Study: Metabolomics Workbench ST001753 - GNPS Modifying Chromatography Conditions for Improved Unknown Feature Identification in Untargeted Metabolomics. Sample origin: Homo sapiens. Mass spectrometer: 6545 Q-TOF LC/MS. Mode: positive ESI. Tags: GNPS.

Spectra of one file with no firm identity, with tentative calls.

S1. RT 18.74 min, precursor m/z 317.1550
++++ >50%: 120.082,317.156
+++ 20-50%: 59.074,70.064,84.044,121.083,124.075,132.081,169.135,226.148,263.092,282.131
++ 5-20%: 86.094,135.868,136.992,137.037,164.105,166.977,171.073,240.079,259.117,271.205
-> By mass alone: 132.081 C9H10N+, 84.044 C4H6NO+, 70.064 C4H8N+.

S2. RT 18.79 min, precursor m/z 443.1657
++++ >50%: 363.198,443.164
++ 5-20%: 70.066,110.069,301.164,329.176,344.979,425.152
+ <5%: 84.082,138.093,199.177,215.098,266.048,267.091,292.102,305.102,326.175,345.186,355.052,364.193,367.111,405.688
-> Mass differences fit HPO3 to 363.198. By mass alone: 84.082 C5H10N+, 70.066 C4H8N+.

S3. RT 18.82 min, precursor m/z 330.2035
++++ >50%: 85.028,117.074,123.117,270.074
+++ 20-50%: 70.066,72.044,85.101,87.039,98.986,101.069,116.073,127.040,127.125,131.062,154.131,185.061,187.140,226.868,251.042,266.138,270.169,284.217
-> Mass differences fit C8H13NO5 to 127.125. By mass alone: 123.117 C9H15+, 85.101 C6H13+, 72.044 C3H6NO+, 70.066 C4H8N+.

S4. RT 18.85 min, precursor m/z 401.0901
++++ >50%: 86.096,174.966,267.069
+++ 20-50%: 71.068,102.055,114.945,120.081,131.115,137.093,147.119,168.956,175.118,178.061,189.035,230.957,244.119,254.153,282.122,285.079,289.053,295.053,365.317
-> By mass alone: 120.081 C8H10N+, 102.055 C4H8NO2+, 86.096 C5H12N+.

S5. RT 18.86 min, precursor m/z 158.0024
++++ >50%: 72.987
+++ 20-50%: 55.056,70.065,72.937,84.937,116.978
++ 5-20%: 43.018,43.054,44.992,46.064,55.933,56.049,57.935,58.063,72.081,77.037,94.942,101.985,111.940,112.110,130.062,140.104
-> By mass alone: 43.018 C2H3O+.

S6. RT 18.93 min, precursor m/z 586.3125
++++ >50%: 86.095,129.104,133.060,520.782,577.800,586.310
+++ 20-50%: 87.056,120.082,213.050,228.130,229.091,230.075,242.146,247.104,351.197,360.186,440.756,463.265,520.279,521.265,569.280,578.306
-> By mass alone: 120.082 C8H10N+, 87.056 C3H7N2O+, 86.095 C5H12N+.

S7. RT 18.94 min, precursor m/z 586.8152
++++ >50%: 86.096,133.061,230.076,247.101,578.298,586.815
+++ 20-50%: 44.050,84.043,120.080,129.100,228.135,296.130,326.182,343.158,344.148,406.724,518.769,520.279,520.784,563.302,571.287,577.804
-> By mass alone: 120.080 C8H10N+, 86.096 C5H12N+, 44.050 C2H6N+.

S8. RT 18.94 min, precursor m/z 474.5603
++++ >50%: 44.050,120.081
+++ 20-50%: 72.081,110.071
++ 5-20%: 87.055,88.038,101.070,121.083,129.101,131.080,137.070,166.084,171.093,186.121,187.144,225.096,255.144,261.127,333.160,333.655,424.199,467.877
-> By mass alone: 131.080 C5H11N2O2+, 120.081 C8H10N+, 101.070 C4H9N2O+, 88.038 C3H6NO2+, 87.055 C3H7N2O+, 72.081 C4H10N+, 44.050 C2H6N+.
